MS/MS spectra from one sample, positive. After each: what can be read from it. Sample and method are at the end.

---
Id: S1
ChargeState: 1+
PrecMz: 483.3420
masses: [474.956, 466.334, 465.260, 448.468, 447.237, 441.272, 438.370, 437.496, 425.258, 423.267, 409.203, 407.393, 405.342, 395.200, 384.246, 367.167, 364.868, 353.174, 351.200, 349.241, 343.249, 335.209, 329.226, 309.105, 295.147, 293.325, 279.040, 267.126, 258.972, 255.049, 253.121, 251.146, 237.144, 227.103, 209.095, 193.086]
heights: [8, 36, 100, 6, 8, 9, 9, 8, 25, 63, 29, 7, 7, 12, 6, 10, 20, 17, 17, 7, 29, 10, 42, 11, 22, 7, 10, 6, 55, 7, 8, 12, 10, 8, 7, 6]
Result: Ion formula probably C29H48NaO4+. Another ion of the same compound would help confirm this. Observed at 85.3 min.

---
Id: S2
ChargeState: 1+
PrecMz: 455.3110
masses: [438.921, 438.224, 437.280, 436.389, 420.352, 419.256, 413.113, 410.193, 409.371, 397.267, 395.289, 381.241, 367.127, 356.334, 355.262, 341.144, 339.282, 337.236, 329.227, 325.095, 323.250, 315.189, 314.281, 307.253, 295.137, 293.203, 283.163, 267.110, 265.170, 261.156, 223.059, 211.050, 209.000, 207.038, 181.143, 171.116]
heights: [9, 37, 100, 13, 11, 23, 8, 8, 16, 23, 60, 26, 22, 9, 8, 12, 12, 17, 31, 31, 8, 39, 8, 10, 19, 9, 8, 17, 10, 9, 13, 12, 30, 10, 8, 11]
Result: Ion formula probably C27H44NaO4+. This scan alone may not settle the call. Observed at 85.6 min.

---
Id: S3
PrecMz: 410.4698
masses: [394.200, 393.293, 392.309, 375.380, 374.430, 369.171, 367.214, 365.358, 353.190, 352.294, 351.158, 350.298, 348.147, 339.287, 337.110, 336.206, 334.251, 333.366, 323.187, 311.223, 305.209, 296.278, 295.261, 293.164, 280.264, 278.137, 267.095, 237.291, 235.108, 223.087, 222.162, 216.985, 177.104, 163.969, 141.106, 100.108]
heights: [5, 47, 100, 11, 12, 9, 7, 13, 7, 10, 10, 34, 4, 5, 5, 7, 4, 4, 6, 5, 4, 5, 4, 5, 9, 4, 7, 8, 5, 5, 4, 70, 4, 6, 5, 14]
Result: Ion formula probably C28H60N+. Some main peaks are unassigned, so the spectrum may be mixed. Observed at 85.6 min.

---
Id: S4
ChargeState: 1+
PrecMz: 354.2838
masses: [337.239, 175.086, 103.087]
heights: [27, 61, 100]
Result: Low-mass fragments fit 103.087 C4H11N2O+. Formula candidates: C18H36N5O2+, score 0.18. Observed at 86.1 min.

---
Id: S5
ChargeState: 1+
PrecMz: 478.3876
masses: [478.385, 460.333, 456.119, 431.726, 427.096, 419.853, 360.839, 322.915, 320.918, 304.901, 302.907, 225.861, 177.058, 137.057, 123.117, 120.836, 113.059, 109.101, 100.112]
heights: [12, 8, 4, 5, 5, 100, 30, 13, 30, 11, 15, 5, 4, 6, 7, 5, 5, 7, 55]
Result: Low-mass fragments fit 123.117 C9H15+, 109.101 C8H13+, 100.112 C6H14N+. Observed at 87.2 min.

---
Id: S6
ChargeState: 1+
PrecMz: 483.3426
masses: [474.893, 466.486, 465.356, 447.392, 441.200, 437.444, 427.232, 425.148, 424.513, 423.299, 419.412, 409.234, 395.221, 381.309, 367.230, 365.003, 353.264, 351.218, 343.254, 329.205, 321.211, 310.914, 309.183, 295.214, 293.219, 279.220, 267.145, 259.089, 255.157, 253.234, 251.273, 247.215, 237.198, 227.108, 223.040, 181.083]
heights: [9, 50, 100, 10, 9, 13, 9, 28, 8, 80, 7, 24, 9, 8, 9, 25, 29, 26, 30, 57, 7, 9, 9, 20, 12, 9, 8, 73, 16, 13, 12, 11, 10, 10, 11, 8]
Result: Ion formula probably C29H48NaO4+. Another ion of the same compound would help confirm this. Observed at 87.3 min.

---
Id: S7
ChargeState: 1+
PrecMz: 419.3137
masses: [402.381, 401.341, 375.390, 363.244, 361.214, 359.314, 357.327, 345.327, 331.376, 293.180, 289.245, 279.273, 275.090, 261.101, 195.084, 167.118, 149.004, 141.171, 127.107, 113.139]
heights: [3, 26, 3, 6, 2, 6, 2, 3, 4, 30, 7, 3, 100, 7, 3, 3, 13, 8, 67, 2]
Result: Ion formula probably C26H43O4+. Some main peaks are unassigned, so the spectrum may be mixed. Observed at 87.5 min.

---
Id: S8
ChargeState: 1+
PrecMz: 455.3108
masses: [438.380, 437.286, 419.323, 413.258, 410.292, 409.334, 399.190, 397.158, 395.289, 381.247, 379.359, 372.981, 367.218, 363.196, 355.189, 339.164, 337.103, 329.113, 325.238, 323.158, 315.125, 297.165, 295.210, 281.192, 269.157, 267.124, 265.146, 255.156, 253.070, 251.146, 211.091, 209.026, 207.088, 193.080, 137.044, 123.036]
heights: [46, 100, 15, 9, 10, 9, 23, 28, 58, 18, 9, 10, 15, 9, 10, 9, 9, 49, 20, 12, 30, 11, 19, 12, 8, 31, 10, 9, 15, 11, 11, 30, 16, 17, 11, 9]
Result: Precursor loses CH3NO to 410.292, C2H4O2 to 395.289. Observed at 87.6 min.

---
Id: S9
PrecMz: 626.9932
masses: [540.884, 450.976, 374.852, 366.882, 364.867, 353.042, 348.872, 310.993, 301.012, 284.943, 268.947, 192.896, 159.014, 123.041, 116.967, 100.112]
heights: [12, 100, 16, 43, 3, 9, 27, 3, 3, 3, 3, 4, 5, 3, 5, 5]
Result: Likely inorganic or metal-containing ion. Observed at 87.9 min.

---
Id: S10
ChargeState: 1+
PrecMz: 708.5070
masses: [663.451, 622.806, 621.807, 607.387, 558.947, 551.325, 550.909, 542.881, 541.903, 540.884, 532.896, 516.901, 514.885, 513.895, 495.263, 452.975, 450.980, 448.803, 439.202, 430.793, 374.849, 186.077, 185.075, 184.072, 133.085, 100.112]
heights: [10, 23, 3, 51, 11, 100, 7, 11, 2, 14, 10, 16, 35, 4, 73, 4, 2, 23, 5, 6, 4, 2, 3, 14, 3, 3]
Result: Precursor loses C2H7N to 663.451. Formula candidates: C44H71NO4P+, score 0.12. Observed at 87.9 min.

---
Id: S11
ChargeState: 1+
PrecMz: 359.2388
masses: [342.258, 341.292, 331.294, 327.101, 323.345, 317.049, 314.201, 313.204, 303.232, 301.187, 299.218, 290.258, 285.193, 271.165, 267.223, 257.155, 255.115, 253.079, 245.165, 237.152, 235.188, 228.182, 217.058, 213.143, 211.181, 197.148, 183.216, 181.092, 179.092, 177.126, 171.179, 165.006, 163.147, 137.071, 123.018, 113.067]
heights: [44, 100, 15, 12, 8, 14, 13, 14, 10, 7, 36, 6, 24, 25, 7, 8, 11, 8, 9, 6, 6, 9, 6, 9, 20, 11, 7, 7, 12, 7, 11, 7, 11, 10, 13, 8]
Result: Precursor loses C2H4O2 to 299.218. Low-mass fragments fit 163.147 C12H19+, 123.018 C5H3N2O2+. Observed at 88.0 min.

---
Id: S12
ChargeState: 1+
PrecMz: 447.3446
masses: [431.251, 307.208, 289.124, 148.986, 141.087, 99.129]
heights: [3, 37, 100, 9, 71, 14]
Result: Ion formula probably C28H47O4+. Some main peaks are unassigned, so the spectrum may be mixed. Observed at 88.1 min.

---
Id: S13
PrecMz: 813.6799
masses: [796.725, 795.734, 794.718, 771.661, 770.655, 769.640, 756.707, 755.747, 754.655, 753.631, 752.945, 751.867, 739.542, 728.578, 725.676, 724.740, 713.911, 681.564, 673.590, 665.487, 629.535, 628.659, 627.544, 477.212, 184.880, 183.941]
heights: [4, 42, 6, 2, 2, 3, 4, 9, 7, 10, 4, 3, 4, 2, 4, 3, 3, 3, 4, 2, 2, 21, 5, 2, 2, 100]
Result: Ion formula probably C47H94N2O6P+. Some main peaks are unassigned, so the spectrum may be mixed. Observed at 88.7 min.

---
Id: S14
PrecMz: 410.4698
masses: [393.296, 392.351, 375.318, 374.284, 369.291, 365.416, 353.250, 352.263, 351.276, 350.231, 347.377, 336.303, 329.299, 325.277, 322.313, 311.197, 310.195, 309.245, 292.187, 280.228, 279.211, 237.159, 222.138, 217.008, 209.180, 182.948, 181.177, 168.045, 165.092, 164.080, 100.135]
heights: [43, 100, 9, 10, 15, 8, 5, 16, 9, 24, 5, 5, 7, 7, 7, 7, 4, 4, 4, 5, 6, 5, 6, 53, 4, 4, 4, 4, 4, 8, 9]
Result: Ion formula probably C28H60N+. Observed at 88.7 min.

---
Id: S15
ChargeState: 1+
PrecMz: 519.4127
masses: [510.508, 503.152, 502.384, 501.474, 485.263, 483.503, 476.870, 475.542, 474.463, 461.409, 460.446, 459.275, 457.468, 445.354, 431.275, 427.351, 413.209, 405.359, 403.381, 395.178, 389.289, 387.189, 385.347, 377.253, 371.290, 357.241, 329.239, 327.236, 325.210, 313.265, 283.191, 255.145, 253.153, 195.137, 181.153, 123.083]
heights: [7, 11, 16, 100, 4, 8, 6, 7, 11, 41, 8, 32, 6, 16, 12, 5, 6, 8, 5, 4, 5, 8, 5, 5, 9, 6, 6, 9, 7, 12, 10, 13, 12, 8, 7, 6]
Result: Ion formula probably C31H55N2O4+. This scan alone may not settle the call. Observed at 88.9 min.

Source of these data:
Organism: Mus musculus
Mass spectrometer: LTQ Orbitrap Velos Pro
Preparation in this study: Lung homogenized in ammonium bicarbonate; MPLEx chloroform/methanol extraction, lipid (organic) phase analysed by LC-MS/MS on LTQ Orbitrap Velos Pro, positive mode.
Material: lung
Method: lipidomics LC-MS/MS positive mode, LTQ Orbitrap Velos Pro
Time: 2 days
Dataset: Mouse lung lipidomics response to a wild type infectious clone of H7N9 Influenza virus and mutants
Keywords: omics, lipidomics, H7N9
Accession: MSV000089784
